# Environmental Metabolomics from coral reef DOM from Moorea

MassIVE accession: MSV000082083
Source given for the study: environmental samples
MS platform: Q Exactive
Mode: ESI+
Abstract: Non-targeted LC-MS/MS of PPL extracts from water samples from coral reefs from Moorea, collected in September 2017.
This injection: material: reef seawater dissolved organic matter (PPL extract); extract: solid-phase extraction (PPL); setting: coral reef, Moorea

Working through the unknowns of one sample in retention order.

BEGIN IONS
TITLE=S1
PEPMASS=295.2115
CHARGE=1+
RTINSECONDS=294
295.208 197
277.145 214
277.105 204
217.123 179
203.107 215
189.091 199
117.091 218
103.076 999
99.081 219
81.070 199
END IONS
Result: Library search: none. Formula: undetermined. By mass alone: 117.091 C6H13O2+, 103.076 C5H11O2+, 81.070 C6H9+.

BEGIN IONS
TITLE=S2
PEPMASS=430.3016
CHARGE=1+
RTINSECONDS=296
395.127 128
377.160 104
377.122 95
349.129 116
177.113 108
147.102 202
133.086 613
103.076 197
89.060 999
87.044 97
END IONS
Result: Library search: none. Formula: undetermined. By mass alone: 147.102 C7H15O3+, 133.086 C6H13O3+, 103.076 C5H11O2+, 89.060 C4H9O2+, 87.044 C4H7O2+. Often a marker: 133.086 (polyethylene glycol unit), 89.060 (polyethylene glycol unit); isomers are possible.

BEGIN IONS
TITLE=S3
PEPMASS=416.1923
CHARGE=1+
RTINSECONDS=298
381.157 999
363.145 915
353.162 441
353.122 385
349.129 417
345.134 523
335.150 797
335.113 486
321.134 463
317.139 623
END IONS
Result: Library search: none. Formula: undetermined.

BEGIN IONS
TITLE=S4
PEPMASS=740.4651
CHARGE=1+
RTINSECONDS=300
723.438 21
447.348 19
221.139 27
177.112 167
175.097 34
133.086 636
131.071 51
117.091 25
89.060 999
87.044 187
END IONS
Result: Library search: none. Formula: undetermined. By mass alone: 133.086 C6H13O3+, 131.071 C6H11O3+, 89.060 C4H9O2+, 87.044 C4H7O2+. Often a marker: 133.086 (polyethylene glycol unit), 89.060 (polyethylene glycol unit); isomers are possible.

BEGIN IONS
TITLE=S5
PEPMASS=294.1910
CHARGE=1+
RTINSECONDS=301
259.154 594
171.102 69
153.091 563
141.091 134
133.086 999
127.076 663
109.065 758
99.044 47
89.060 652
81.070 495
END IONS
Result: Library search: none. Formula: undetermined. By mass alone: 133.086 C6H13O3+, 89.060 C4H9O2+, 81.070 C6H9+. Often a marker: 133.086 (polyethylene glycol unit), 89.060 (polyethylene glycol unit); isomers are possible.

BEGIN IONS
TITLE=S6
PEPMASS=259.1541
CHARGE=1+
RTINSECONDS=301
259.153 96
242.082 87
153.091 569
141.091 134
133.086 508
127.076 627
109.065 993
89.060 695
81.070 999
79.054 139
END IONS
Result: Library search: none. Formula: undetermined. By mass alone: 141.091 C8H13O2+, 133.086 C6H13O3+, 127.076 C7H11O2+, 109.065 C7H9O+, 89.060 C4H9O2+, 81.070 C6H9+, 79.054 C6H7+. Often a marker: 133.086 (polyethylene glycol unit), 89.060 (polyethylene glycol unit); isomers are possible.

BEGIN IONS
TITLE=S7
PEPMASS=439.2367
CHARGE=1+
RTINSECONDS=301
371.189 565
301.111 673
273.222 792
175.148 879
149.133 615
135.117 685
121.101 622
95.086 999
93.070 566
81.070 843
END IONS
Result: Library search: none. Formula: undetermined. By mass alone: 149.133 C11H17+, 135.117 C10H15+, 121.101 C9H13+, 95.086 C7H11+, 93.070 C7H9+, 81.070 C6H9+.

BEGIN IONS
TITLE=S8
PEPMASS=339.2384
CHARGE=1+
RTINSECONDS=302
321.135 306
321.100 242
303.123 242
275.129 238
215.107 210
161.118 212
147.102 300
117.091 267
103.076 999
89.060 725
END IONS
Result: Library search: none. Formula: undetermined. By mass alone: 161.118 C8H17O3+, 147.102 C7H15O3+, 117.091 C6H13O2+, 103.076 C5H11O2+, 89.060 C4H9O2+. Often a marker: 89.060 (polyethylene glycol unit); isomers are possible.
